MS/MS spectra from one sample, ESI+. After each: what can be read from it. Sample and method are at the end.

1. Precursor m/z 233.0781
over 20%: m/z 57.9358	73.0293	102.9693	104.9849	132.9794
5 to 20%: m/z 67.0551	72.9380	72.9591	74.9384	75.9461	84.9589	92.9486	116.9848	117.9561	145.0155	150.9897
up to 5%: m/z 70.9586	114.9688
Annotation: Tentative composition C11H14NaO4+. The call may need more than this one scan. Some main peaks are unassigned, so the spectrum may be mixed. Eluted at 16.8 min.

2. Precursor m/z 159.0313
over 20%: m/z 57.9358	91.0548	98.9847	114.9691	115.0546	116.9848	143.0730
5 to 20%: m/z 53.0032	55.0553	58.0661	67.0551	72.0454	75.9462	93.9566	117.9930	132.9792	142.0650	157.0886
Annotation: Probably not a sample metabolite as such: nickel adduct ion, NiC6H13O+. Eluted at 16.8 min.

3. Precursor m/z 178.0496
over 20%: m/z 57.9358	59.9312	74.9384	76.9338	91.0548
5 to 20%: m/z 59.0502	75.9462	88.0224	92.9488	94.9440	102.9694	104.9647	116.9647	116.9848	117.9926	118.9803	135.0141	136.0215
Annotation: By mass alone: 91.0548 C7H7+. Possible markers: 91.0548 (benzyl or tropylium). Formula: undetermined. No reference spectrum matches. Eluted at 17.0 min.

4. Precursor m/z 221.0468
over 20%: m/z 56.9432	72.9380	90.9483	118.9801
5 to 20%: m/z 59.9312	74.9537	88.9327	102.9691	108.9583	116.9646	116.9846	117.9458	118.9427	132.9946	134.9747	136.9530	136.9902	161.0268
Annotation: Likely inorganic or metal-containing ion. Eluted at 17.1 min.

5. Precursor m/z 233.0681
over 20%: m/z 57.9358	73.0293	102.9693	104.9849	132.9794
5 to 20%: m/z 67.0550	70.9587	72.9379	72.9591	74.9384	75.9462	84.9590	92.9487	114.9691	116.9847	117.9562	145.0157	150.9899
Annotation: By mass alone: 73.0293 C3H5O2+, 67.0550 C5H7+. Formula: undetermined. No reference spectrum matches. Eluted at 17.3 min.

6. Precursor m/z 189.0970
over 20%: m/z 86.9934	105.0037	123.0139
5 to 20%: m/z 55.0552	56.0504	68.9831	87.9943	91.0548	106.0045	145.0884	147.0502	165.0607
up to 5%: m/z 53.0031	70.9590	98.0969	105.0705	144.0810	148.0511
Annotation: Losses from the precursor: C3H6 to 147.0502. Formula: undetermined. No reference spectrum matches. Eluted at 17.3 min.

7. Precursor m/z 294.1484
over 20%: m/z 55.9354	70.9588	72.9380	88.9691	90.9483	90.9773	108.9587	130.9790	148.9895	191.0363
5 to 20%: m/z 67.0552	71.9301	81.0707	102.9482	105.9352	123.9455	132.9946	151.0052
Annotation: Probably not a sample metabolite as such: iron adduct ion, FeC13H29NONa+. Eluted at 17.7 min.

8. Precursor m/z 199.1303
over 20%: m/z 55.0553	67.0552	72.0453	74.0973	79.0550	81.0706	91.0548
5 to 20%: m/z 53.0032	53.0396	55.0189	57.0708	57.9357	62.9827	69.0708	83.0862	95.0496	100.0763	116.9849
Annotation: Tentative composition C9H20NaO3+. Eluted at 17.7 min.
Peaks:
83.0862 = C6H11+
81.0706 = C6H9+
79.0550 = C6H7+
69.0708 = C5H9+
67.0552 = C5H7+
57.0708 = C4H9+
55.0553 = C4H7+
55.0189 = C3H3O+
53.0396 = C4H5+

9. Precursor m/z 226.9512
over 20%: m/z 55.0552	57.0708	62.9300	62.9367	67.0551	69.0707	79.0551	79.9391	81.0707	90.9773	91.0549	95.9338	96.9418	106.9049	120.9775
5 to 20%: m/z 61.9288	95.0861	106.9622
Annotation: Formula: undetermined. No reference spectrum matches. Eluted at 17.8 min.

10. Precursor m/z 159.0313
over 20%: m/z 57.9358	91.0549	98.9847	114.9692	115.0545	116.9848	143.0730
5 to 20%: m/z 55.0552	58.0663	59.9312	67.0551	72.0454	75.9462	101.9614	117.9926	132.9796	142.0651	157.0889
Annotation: Probably not a sample metabolite as such: nickel adduct ion, NiC6H13O+. Eluted at 17.8 min.

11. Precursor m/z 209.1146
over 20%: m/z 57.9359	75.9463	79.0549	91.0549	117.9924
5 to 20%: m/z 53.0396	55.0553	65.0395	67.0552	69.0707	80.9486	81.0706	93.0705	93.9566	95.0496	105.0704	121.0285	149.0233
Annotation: Likely formula C10H18O3 ([M+Na]+, ion C10H18NaO3+). Some main peaks are unassigned, so the spectrum may be mixed. Eluted at 17.8 min.

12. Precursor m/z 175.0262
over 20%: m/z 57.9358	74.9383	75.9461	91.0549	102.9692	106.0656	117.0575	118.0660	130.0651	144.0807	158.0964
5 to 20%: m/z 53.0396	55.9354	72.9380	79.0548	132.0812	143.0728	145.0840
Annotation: Formula: undetermined. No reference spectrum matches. Eluted at 17.9 min.

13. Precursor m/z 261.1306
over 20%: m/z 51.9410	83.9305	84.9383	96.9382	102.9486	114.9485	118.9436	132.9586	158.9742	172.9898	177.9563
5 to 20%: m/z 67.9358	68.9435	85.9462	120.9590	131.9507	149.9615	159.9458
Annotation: Likely inorganic or metal-containing ion. Eluted at 17.9 min.

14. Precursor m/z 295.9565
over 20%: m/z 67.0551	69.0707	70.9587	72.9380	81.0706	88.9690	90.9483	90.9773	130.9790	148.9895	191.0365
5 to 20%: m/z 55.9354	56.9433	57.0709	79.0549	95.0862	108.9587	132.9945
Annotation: Probably not a sample metabolite as such: iron adduct ion, FeC5H8N2O9+. Eluted at 17.9 min.

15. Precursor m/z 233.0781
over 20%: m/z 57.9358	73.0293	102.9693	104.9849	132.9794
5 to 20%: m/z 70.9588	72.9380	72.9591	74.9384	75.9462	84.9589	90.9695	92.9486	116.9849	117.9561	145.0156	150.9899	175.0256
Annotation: Tentative composition C11H14NaO4+. The call may need more than this one scan. Some main peaks are unassigned, so the spectrum may be mixed. Eluted at 17.9 min.

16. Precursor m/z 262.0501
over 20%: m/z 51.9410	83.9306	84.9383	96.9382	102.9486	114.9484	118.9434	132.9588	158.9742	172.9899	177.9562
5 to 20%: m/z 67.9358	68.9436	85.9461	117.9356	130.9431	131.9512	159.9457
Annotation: Likely inorganic or metal-containing ion. Eluted at 18.0 min.

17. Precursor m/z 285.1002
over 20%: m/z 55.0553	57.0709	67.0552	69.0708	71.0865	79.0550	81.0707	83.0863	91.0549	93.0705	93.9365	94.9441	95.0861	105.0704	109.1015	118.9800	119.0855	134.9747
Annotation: By mass alone: 109.1015 C8H13+, 105.0704 C8H9+, 95.0861 C7H11+, 93.0705 C7H9+, 91.0549 C7H7+, 83.0863 C6H11+, 81.0707 C6H9+, 79.0550 C6H7+, 71.0865 C5H11+, 69.0708 C5H9+. Possible markers: 91.0549 (benzyl or tropylium). Formula: undetermined. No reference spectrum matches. Eluted at 18.0 min.

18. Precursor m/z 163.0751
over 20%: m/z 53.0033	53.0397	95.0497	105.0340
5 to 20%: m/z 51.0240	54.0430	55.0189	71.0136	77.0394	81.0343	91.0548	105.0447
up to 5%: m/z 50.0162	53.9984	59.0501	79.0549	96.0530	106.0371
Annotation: Likely formula C10H10O2 ([M+H]+, ion C10H11O2+). Eluted at 18.0 min.
Peaks:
105.0340 = C7H5O+
95.0497 = C6H7O+
91.0548 = C7H7+
81.0343 = C5H5O+
79.0549 = C6H7+
77.0394 = C6H5+
71.0136 = C3H3O2+
55.0189 = C3H3O+
53.0397 = C4H5+
53.0033 = C3HO+
51.0240 = C4H3+
Ranked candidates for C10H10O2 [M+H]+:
Allyl benzoate, C=CCOC(=O)c1ccccc1, p=0.09
2-(oxiran-2-yl)-1-phenylethanone, O=C(CC1CO1)c1ccccc1, p=0.06
none of these, p=0.85

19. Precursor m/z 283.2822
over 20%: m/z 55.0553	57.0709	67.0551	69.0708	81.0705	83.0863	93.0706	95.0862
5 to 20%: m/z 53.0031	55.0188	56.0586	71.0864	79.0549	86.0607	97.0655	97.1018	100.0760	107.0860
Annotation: By mass alone: 83.0863 C6H11+, 81.0705 C6H9+, 79.0549 C6H7+, 71.0864 C5H11+, 69.0708 C5H9+, 67.0551 C5H7+. Formula: undetermined. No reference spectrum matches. Eluted at 18.0 min.

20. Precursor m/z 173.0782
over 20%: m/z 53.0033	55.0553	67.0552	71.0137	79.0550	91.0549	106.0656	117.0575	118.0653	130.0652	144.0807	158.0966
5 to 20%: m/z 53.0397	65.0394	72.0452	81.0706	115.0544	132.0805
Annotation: Tentative composition C6H14NaO4+. Some main peaks are unassigned, so the spectrum may be mixed. Eluted at 18.1 min.

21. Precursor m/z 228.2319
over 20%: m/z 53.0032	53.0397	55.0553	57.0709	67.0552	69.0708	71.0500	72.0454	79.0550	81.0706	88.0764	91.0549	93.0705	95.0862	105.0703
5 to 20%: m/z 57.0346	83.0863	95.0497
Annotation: [M+H]+ of C14H29NO; a weak lead is Tetradecanamide, CCCCCCCCCCCCCC(N)=O or something close to it. Eluted at 18.1 min.
Peaks:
95.0862 = C7H11+
93.0705 = C7H9+
88.0764 = C4H10NO+
83.0863 = C6H11+
81.0706 = C6H9+
79.0550 = C6H7+
72.0454 = C3H6NO+
71.0500 = C4H7O+
69.0708 = C5H9+
67.0552 = C5H7+
57.0709 = C4H9+
57.0346 = C3H5O+
55.0553 = C4H7+
53.0397 = C4H5+
Ranked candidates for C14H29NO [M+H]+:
Tetradecanamide, CCCCCCCCCCCCCC(N)=O, p=0.36
none of these, p=0.64

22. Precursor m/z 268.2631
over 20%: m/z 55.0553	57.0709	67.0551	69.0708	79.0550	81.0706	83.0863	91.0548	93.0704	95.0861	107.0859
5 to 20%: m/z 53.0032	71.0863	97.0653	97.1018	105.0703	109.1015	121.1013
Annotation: Tentative composition C17H34NO+. The call may need more than this one scan. Eluted at 18.1 min.
Peaks:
121.1013 = C9H13+
109.1015 = C8H13+
107.0859 = C8H11+
105.0703 = C8H9+
97.1018 = C7H13+
97.0653 = C6H9O+
95.0861 = C7H11+
93.0704 = C7H9+
91.0548 = C7H7+
83.0863 = C6H11+
81.0706 = C6H9+
79.0550 = C6H7+
71.0863 = C5H11+
69.0708 = C5H9+
67.0551 = C5H7+
57.0709 = C4H9+
55.0553 = C4H7+
53.0032 = C3HO+

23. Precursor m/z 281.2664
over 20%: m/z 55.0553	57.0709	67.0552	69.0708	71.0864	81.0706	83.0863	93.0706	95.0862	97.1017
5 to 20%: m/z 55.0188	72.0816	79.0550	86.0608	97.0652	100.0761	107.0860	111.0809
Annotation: A weak lead: FA 18:2 amide, C18H33NO, [M+H]+. What was isolated is the M+1 isotope of that ion. Eluted at 18.1 min.

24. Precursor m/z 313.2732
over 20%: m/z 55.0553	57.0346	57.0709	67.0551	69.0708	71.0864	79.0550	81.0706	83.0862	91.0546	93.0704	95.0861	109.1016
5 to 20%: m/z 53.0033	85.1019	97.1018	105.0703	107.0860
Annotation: A weak lead: FA 18:1;O methyl ester, C19H36O3, [M+H]+. Eluted at 18.1 min.
Peaks:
109.1016 = C8H13+
107.0860 = C8H11+
105.0703 = C8H9+
97.1018 = C7H13+
95.0861 = C7H11+
93.0704 = C7H9+
91.0546 = C7H7+
85.1019 = C6H13+
83.0862 = C6H11+
81.0706 = C6H9+
79.0550 = C6H7+
71.0864 = C5H11+
69.0708 = C5H9+
67.0551 = C5H7+
57.0709 = C4H9+
57.0346 = C3H5O+
55.0553 = C4H7+
53.0033 = C3HO+

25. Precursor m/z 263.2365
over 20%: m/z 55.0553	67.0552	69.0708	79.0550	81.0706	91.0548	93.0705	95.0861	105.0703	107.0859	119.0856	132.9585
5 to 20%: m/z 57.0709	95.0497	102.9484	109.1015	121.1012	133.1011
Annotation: Likely formula C18H30O ([M+H]+, ion C18H31O+). Eluted at 18.2 min.
Peaks:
133.1011 = C10H13+
121.1012 = C9H13+
119.0856 = C9H11+
109.1015 = C8H13+
107.0859 = C8H11+
105.0703 = C8H9+
95.0861 = C7H11+
95.0497 = C6H7O+
93.0705 = C7H9+
91.0548 = C7H7+
81.0706 = C6H9+
79.0550 = C6H7+
69.0708 = C5H9+
67.0552 = C5H7+
57.0709 = C4H9+
55.0553 = C4H7+

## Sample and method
Source: Desmonostoc muscorum
Instrument: Q Exactive Focus
Preparation in this study: SPE fractionation with n-hexane, ethyl acetate and methanol; analysed on a Q Exactive Focus.
Study design: Solid-phase extraction fractions of increasing polarity (n-hexane, ethyl acetate, methanol) from the cyanobacterium Desmonostoc muscorum LEGE 12446 were analysed by LC-MS/MS for natural products.
Sample: strain: LEGE 12446; material: cyanobacterial biomass extract; method: Q Exactive Focus
Dataset: Desmonostoc muscorum LEGE 12446
